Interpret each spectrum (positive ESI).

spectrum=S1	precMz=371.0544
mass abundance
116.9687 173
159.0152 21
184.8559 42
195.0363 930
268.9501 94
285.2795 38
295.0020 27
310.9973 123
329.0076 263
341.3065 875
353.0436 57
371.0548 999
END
Likely metal adduct ion. A better scan would help confirm this. Retention 530 s.

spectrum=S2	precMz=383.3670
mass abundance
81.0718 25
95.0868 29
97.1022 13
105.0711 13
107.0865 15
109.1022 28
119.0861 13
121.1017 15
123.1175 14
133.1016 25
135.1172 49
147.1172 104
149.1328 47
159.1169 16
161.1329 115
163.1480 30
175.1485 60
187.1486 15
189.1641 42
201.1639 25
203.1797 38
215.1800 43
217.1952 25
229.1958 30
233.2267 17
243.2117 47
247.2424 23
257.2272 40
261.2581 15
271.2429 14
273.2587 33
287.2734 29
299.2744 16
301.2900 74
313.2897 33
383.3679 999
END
The ion is C28H47+. Retention 666 s.
Peak assignments: m/z 95.0868 C7H11+; m/z 97.1022 C7H13+; m/z 105.0711 C8H9+; m/z 107.0865 C8H11+; m/z 109.1022 C8H13+; m/z 119.0861 C9H11+; m/z 121.1017 C9H13+; m/z 123.1175 C9H15+; m/z 133.1016 C10H13+; m/z 135.1172 C10H15+; m/z 147.1172 C11H15+; m/z 149.1328 C11H17+; m/z 159.1169 C12H15+; m/z 161.1329 C12H17+; m/z 163.1480 C12H19+; m/z 175.1485 C13H19+; m/z 187.1486 C14H19+; m/z 189.1641 C14H21+; m/z 201.1639 C15H21+; m/z 203.1797 C15H23+; m/z 215.1800 C16H23+; m/z 217.1952 C16H25+; m/z 229.1958 C17H25+; m/z 233.2267 C17H29+; m/z 243.2117 C18H27+; m/z 247.2424 C18H31+; m/z 257.2272 C19H29+; m/z 261.2581 C19H33+; m/z 271.2429 C20H31+; m/z 273.2587 C20H33+; m/z 287.2734 C21H35+ (C7H12 lost); m/z 299.2744 C22H35+ (C6H12 lost); m/z 301.2900 C22H37+ (C6H10 lost); m/z 313.2897 C23H37+ (C5H10 lost); m/z 383.3679 C28H47+ precursor
Possible structures (probability): Campesterol, CC(C)C(C)CCC(C)C1CCC2C3CC=C4CC(O)CCC4(C)C3CCC12C as [M+H-H2O]+: 0.30; 6alpha-hydroxycampestanol, CC(C)C(C)CCC(C)C1CCC2C3CC(O)C4CC(O)CCC4(C)C3CCC12C as [M+H-2H2O]+: 0.04; none of these: 0.66

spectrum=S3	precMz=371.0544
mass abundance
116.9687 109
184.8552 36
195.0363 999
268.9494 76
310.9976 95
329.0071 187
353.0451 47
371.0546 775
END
Likely metal adduct ion. Retention 450 s.

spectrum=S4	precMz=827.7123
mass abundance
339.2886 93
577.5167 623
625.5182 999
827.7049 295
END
Best ion formula, uncertain: C51H96NaO6+. Retention 621 s.
Peak assignments: m/z 577.5167 C35H70NaO4+; m/z 625.5182 C39H70NaO4+; m/z 827.7049 C51H96NaO6+ precursor

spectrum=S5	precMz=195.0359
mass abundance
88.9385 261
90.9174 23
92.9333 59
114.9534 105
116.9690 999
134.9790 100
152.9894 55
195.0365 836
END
Likely inorganic or metal-containing ion. Retention 450 s.

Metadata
Organism or sample type: Mus musculus
Study design: Agouti mouse dams were fed control, Mediterranean or western diets before and during pregnancy and lactation. Plasma lipidomics of offspring at about 10 months of age tests whether prenatal diet changes lipid composition and metabolic risk.
Run details: treatment: control diet (maternal); material: plasma; method: QTOF positive mode; time: 10.5 months of age
Data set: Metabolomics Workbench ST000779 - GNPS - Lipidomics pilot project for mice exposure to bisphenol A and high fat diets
Tags: Metabolomics Workbench, ST000779, MS analysis
